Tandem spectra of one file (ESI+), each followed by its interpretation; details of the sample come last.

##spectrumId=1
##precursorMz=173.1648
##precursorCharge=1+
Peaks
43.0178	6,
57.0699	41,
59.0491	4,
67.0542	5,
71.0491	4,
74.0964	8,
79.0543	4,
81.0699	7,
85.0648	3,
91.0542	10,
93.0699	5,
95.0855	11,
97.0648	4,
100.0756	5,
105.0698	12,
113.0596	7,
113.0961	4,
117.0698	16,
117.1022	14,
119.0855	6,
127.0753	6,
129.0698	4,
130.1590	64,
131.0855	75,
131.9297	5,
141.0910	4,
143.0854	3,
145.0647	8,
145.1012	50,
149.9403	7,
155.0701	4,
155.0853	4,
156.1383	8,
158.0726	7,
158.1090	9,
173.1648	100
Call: C9H21N2O+; most likely C9H20N2O as [M+H]+. No structure assigned. RT 6.8 min.

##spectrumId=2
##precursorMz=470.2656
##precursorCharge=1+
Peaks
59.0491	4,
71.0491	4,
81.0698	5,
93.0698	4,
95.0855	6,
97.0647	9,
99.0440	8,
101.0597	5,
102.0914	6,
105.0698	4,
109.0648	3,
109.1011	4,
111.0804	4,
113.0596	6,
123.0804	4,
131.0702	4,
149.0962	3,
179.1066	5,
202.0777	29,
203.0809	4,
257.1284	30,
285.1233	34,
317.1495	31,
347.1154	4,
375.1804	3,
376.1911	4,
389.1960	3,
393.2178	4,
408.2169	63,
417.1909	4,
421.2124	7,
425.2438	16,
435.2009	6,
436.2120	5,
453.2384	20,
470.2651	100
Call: Candidate ion formulas, none certain: C26H36N3O5+ 0.59. If C26H36N3O5+: fragments: 453.2384 C26H33N2O5+, 425.2438 C25H33N2O4+, 421.2124 C25H29N2O4+, 408.2169 C25H30NO4+, 393.2178 C24H29N2O3+, 376.1911 C24H26NO3+, 317.1495 C17H21N2O4+, 285.1233 C16H17N2O3+, 257.1284 C15H17N2O2+, 179.1066 C11H15O2+, 149.0962 C10H13O+, 131.0702 C6H11O3+, 113.0596 C6H9O2+, 111.0804 C7H11O+, 109.1011 C8H13+, 109.0648 C7H9O+, 105.0698 C8H9+, 102.0914 C5H12NO+, 101.0597 C5H9O2+, 99.0440 C5H7O2+, 97.0647 C6H9O+, 95.0855 C7H11+, 93.0698 C7H9+, 81.0698 C6H9+, 71.0491 C4H7O+, 59.0491 C3H7O+. Losses from the precursor: NH3 to 453.2384, CH3NO to 425.2438. RT 6.9 min.

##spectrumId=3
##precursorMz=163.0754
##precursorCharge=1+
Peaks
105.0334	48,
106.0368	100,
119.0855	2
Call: The ion is C10H11O2+. Possibly formed in the source. Some main peaks are unassigned, so the spectrum may be mixed. RT 7.1 min.

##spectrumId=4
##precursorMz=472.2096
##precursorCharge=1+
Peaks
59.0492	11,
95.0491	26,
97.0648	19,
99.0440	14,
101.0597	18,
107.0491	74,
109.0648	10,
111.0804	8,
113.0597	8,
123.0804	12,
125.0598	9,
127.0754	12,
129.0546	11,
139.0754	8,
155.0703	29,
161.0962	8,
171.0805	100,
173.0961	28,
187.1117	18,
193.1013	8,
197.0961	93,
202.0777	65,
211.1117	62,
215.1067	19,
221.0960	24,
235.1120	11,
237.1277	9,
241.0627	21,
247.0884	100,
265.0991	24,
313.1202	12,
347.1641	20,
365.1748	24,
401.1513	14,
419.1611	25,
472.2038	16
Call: Best ion formula, uncertain: C23H35ClNO7+. Confidence 0.65. RT 7.1 min.
Annotated peaks: 59.0492 C3H7O+; 95.0491 C6H7O+; 97.0648 C6H9O+; 99.0440 C5H7O2+; 101.0597 C5H9O2+; 107.0491 C7H7O+; 109.0648 C7H9O+; 111.0804 C7H11O+; 113.0597 C6H9O2+; 125.0598 C7H9O2+; 127.0754 C7H11O2+; 129.0546 C6H9O3+; 139.0754 C8H11O2+; 155.0703 C8H11O3+; 161.0962 C11H13O+; 171.0805 C12H11O+; 173.0961 C12H13O+; 187.1117 C13H15O+; 193.1013 C15H13+; 197.0961 C14H13O+; 211.1117 C15H15O+; 215.1067 C14H15O2+; 221.0960 C16H13O+; 235.1120 C17H15O+; 237.1277 C17H17O+; 241.0627 C12H14ClO3+; 247.0884 C15H16ClO+; 265.0991 C15H18ClO2+; 313.1202 C16H22ClO4+; 347.1641 C20H26ClNO2+•; 365.1748 C20H28ClNO3+•; 401.1513 C23H26ClO4+ loss of H9NO3; 419.1611 C23H28ClO5+ loss of 2 H2O + NH3

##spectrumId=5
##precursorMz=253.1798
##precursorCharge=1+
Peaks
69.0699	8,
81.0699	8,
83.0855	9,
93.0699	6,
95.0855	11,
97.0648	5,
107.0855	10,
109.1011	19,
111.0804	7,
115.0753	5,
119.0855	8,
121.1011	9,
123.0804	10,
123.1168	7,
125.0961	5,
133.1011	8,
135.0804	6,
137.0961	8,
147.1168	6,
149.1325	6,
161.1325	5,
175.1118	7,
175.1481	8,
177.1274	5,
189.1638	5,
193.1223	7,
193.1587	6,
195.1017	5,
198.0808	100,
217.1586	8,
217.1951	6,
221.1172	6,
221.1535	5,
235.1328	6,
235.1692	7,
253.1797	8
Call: The ion is C15H25O3+. Some main peaks are unassigned, so the spectrum may be mixed. RT 7.2 min.

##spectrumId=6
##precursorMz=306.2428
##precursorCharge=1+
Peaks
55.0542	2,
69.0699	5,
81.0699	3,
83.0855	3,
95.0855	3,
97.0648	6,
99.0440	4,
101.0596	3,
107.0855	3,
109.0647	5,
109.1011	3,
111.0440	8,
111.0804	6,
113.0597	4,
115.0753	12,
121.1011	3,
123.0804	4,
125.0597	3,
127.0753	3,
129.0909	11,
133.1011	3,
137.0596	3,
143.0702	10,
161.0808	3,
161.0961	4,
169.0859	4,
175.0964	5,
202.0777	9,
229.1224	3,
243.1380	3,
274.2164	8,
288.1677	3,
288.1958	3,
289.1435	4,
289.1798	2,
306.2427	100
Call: Best ion formula, uncertain: C19H32NO2+. Confidence 0.87. RT 7.3 min.
Chance of each structure for C19H28O2 [M+NH4]+: Testosterone, CC12CCC(=O)C=C1CCC1C2CCC2(C)C(O)CCC12: 0.10; none of these: 0.90
Annotated peaks: 55.0542 C4H7+; 69.0699 C5H9+; 81.0699 C6H9+; 83.0855 C6H11+; 95.0855 C7H11+; 97.0648 C6H9O+; 99.0440 C5H7O2+; 101.0596 C5H9O2+; 107.0855 C8H11+; 109.0647 C7H9O+; 109.1011 C8H13+; 111.0440 C6H7O2+; 111.0804 C7H11O+; 113.0597 C6H9O2+; 115.0753 C6H11O2+; 125.0597 C7H9O2+; 127.0753 C7H11O2+; 129.0909 C7H13O2+; 133.1011 C10H13+; 137.0596 C8H9O2+; 161.0961 C11H13O+; 274.2164 C18H28NO+ loss of CH4O; 306.2427 precursor

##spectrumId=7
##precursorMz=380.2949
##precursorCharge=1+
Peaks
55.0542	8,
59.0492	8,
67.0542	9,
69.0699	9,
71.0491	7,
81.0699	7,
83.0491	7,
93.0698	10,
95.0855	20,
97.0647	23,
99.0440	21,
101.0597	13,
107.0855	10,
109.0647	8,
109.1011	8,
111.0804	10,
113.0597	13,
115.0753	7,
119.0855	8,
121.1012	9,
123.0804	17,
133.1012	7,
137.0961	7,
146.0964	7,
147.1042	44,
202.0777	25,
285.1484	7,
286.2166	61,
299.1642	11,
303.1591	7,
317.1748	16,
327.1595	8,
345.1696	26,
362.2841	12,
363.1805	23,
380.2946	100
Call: Losses from the precursor: H2O to 362.2841. Fragments with one fitting formula: 146.0964 C10H12N+, 133.1012 C10H13+, 119.0855 C9H11+, 115.0753 C6H11O2+, 113.0597 C6H9O2+, 111.0804 C7H11O+, 109.1011 C8H13+, 109.0647 C7H9O+, 107.0855 C8H11+, 101.0597 C5H9O2+, 99.0440 C5H7O2+, 97.0647 C6H9O+, 95.0855 C7H11+, 93.0698 C7H9+, 83.0491 C5H7O+, 81.0699 C6H9+, 71.0491 C4H7O+, 69.0699 C5H9+, 67.0542 C5H7+, 59.0492 C3H7O+, 55.0542 C4H7+. RT 7.3 min.

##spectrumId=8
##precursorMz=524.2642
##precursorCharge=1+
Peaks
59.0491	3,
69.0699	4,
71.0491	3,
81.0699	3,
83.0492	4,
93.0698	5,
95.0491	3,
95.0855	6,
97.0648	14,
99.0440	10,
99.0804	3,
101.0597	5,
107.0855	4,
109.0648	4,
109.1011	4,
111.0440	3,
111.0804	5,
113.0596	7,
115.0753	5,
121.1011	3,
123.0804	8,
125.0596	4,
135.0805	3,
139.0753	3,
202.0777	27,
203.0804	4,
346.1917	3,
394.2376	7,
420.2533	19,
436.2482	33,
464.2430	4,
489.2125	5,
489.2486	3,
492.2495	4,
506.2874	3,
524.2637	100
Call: Candidate ion formulas, none certain: C30H38NO7+ 0.88. The first would be C30H37NO7 as [M+H]+. If C30H38NO7+: assigned ions: 464.2430 C28H34NO5+, 436.2482 C27H34NO4+, 420.2533 C27H34NO3+, 394.2376 C25H32NO3+, 139.0753 C8H11O2+, 135.0805 C9H11O+, 125.0596 C7H9O2+, 115.0753 C6H11O2+, 113.0596 C6H9O2+, 111.0804 C7H11O+, 111.0440 C6H7O2+, 109.1011 C8H13+, 109.0648 C7H9O+, 107.0855 C8H11+, 101.0597 C5H9O2+, 99.0804 C6H11O+, 99.0440 C5H7O2+, 97.0648 C6H9O+, 95.0855 C7H11+, 95.0491 C6H7O+, 93.0698 C7H9+, 83.0492 C5H7O+, 81.0699 C6H9+, 71.0491 C4H7O+, 69.0699 C5H9+, 59.0491 C3H7O+. Losses from the precursor: C2H4O2 to 464.2430. RT 7.4 min.

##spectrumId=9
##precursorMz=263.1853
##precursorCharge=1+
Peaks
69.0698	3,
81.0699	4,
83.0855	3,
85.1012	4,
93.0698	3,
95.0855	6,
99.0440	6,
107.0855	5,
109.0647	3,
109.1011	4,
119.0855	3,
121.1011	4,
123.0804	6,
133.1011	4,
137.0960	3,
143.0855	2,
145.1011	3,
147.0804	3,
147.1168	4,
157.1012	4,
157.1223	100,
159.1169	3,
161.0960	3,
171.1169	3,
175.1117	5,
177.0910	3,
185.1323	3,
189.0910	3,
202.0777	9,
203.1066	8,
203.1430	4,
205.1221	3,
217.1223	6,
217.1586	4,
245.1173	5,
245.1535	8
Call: [M+H]+ of C13H26O5, probably 2-[2-(2-hydroxyethoxy)ethoxy]ethyl heptanoate, CCCCCCC(=O)OCCOCCOCCO. Likely class: Fatty Acyls. Confidence 0.70. RT 7.6 min.
Chance of each structure for C13H26O5 [M+H]+: 2-[2-(2-hydroxyethoxy)ethoxy]ethyl heptanoate, CCCCCCC(=O)OCCOCCOCCO: 0.70; none of these: 0.30
Annotated peaks: 95.0855 C7H11+; 99.0440 C5H7O2+; 107.0855 C8H11+; 109.1011 C8H13+; 157.1223 C9H17O2+; 175.1117 C12H15O+ loss of CH12O4

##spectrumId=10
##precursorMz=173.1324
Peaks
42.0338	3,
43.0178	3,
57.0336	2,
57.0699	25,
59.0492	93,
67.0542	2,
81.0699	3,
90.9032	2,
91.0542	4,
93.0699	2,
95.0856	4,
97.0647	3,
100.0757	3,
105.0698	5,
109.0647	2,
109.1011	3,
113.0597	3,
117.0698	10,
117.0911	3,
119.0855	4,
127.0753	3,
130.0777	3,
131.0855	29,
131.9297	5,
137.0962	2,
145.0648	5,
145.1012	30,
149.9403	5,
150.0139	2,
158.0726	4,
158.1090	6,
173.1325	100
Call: The ion is C13H17+. This ion alone may not settle the call. Confidence 0.92. RT 7.7 min.
Annotated peaks: 57.0699 C4H9+; 91.0542 C7H7+ loss of C6H10; 105.0698 C8H9+ loss of C5H8; 117.0698 C9H9+ loss of C4H8; 119.0855 C9H11+ loss of C4H6; 131.0855 C10H11+ loss of C3H6; 145.1012 C11H13+ loss of C2H4; 173.1325 precursor

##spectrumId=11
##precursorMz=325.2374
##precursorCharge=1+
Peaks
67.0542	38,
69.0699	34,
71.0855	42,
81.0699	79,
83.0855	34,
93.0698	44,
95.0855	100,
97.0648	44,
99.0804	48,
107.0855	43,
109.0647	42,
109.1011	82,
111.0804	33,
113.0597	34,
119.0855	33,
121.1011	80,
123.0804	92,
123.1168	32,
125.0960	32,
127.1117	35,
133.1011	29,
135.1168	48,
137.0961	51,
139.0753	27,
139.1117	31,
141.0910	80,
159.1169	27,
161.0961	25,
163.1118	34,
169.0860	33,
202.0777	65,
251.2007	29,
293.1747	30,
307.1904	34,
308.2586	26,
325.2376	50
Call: C19H33O4+; most likely C19H32O4 as [M+H]+. No structure assigned. Confidence 0.78. RT 8.1 min.
Annotated peaks: 67.0542 C5H7+; 69.0699 C5H9+; 71.0855 C5H11+; 81.0699 C6H9+; 83.0855 C6H11+; 93.0698 C7H9+; 95.0855 C7H11+; 97.0648 C6H9O+; 99.0804 C6H11O+; 107.0855 C8H11+; 109.0647 C7H9O+; 109.1011 C8H13+; 111.0804 C7H11O+; 113.0597 C6H9O2+; 119.0855 C9H11+; 125.0960 C8H13O+; 127.1117 C8H15O+; 133.1011 C10H13+; 135.1168 C10H15+; 139.0753 C8H11O2+; 139.1117 C9H15O+; 141.0910 C8H13O2+; 159.1169 C12H15+; 161.0961 C11H13O+; 163.1118 C11H15O+; 169.0860 C9H13O3+; 251.2007 C16H27O2+ loss of C3H6O2; 325.2376 precursor

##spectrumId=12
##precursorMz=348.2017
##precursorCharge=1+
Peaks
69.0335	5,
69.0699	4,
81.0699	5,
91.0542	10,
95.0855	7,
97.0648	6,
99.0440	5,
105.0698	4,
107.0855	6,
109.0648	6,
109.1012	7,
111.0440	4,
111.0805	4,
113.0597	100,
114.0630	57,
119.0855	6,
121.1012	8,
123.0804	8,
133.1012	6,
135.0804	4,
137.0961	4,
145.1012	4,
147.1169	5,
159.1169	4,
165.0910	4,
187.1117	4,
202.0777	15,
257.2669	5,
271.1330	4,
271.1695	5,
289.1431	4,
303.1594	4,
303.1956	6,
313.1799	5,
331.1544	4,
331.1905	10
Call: Tentatively Tetraethylene glycol dimethacrylate, C=C(C)C(=O)OCCOCCOCCOCCOC(=O)C(=C)C or a related isomer (C16H26O7, [M+NH4]+). Confidence 0.51. RT 8.1 min.
Chance of each structure for C16H26O7 [M+NH4]+: Tetraethylene glycol dimethacrylate, C=C(C)C(=O)OCCOCCOCCOCCOC(=O)C(=C)C: 0.42; none of these: 0.58
Annotated peaks: 69.0335 C4H5O+; 69.0699 C5H9+; 81.0699 C6H9+; 91.0542 C7H7+; 95.0855 C7H11+; 97.0648 C6H9O+; 99.0440 C5H7O2+; 107.0855 C8H11+; 109.0648 C7H9O+; 109.1012 C8H13+; 111.0440 C6H7O2+; 113.0597 C6H9O2+; 119.0855 C9H11+; 133.1012 C10H13+; 145.1012 C11H13+; 147.1169 C11H15+; 159.1169 C12H15+

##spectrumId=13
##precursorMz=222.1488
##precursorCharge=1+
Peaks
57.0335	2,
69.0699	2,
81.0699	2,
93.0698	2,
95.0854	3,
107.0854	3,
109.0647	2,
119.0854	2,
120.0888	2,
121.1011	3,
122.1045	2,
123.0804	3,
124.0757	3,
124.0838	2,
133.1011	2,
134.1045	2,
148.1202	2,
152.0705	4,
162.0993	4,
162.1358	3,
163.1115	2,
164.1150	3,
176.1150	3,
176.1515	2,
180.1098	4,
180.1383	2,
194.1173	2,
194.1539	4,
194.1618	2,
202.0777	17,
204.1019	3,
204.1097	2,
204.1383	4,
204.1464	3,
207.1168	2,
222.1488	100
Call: The ion is C13H20NO2+. This ion alone may not settle the call. RT 8.3 min.

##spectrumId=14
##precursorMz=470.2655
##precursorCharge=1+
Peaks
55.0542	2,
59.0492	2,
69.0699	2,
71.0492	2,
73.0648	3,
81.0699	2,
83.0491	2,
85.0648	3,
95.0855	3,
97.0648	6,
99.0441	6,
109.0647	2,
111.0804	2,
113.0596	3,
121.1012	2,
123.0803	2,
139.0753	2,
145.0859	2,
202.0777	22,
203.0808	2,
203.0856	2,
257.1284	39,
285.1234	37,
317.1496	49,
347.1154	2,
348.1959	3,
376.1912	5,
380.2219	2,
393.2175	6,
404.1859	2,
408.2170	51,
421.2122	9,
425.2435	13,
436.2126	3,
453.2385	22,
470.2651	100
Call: The ion is C26H36N3O5+. This scan alone may not settle the call. Confidence 0.90. RT 8.3 min.
Annotated peaks: 73.0648 C4H9O+; 81.0699 C6H9+; 85.0648 C5H9O+; 95.0855 C7H11+; 97.0648 C6H9O+; 99.0441 C5H7O2+; 109.0647 C7H9O+; 111.0804 C7H11O+; 113.0596 C6H9O2+; 145.0859 C7H13O3+; 203.0856 C16H11+; 257.1284 C15H17N2O2+; 285.1234 C16H17N2O3+; 317.1496 C17H21N2O4+; 348.1959 C23H26NO2+; 376.1912 C24H26NO3+ loss of C2H10N2O2; 380.2219 C24H30NO3+ loss of C2H6N2O2; 393.2175 C24H29N2O3+ loss of C2H7NO2; 408.2170 C25H30NO4+ loss of CH6N2O; 421.2122 C25H29N2O4+ loss of CH7NO; 425.2435 C25H33N2O4+ loss of CH3NO; 453.2385 C26H33N2O5+ loss of NH3; 470.2651 precursor

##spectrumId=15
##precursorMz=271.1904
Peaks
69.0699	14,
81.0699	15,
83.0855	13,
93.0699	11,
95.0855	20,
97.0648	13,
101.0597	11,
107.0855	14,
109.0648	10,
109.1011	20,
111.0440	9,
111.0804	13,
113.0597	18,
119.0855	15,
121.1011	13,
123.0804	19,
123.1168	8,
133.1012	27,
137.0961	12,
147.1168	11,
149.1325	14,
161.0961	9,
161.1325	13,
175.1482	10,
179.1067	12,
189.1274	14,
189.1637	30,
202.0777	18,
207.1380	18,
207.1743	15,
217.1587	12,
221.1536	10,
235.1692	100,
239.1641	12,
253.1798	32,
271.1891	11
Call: C15H27O4+; most likely C15H26O4 as [M+H]+. No structure assigned. Confidence 0.81. RT 8.4 min.
Annotated peaks: 69.0699 C5H9+; 81.0699 C6H9+; 83.0855 C6H11+; 93.0699 C7H9+; 95.0855 C7H11+; 97.0648 C6H9O+; 101.0597 C5H9O2+; 107.0855 C8H11+; 109.0648 C7H9O+; 109.1011 C8H13+; 111.0440 C6H7O2+; 111.0804 C7H11O+; 113.0597 C6H9O2+; 119.0855 C9H11+; 133.1012 C10H13+; 147.1168 C11H15+; 149.1325 C11H17+; 161.1325 C12H17+; 175.1482 C13H19+ loss of C2H8O4; 189.1274 C13H17O+ loss of C2H10O3; 189.1637 C14H21+ loss of CH6O4; 207.1380 C13H19O2+ loss of C2H8O2; 207.1743 C14H23O+ loss of CH2O2 + H2O; 217.1587 C15H21O+ loss of 3 H2O; 221.1536 C14H21O2+ loss of CH6O2; 235.1692 C15H23O2+ loss of 2 H2O; 239.1641 C14H23O3+ loss of CH4O; 253.1798 C15H25O3+ loss of H2O; 271.1891 precursor

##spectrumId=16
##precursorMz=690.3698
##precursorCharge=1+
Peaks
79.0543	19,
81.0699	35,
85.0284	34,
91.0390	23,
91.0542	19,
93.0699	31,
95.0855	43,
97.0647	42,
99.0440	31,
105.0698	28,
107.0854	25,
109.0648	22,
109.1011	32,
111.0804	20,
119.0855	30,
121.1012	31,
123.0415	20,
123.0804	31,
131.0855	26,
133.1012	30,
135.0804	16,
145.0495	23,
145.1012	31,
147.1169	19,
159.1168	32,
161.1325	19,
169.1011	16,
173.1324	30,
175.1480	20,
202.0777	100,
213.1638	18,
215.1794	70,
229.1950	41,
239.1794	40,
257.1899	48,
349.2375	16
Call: Best ion formula, uncertain: C33H56NO14+. Confidence 0.66. RT 8.5 min.
Annotated peaks: 79.0543 C6H7+; 81.0699 C6H9+; 85.0284 C4H5O2+; 91.0390 C3H7O3+; 91.0542 C7H7+; 93.0699 C7H9+; 95.0855 C7H11+; 97.0647 C6H9O+; 99.0440 C5H7O2+; 105.0698 C8H9+; 107.0854 C8H11+; 109.0648 C7H9O+; 109.1011 C8H13+; 111.0804 C7H11O+; 119.0855 C9H11+; 131.0855 C10H11+; 133.1012 C10H13+; 135.0804 C9H11O+; 145.0495 C6H9O4+; 145.1012 C11H13+; 147.1169 C11H15+; 159.1168 C12H15+; 161.1325 C12H17+; 169.1011 C13H13+; 173.1324 C13H17+; 175.1480 C13H19+; 213.1638 C16H21+; 215.1794 C16H23+; 229.1950 C17H25+; 239.1794 C18H23+; 257.1899 C18H25O+; 349.2375 C21H33O4+

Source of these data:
MS platform: Orbitrap Exploris 120
Preparation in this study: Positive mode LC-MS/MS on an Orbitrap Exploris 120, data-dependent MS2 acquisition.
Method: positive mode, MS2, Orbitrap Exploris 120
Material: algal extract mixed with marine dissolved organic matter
Dataset: DOM Interlab LCMS Study - Lab 19
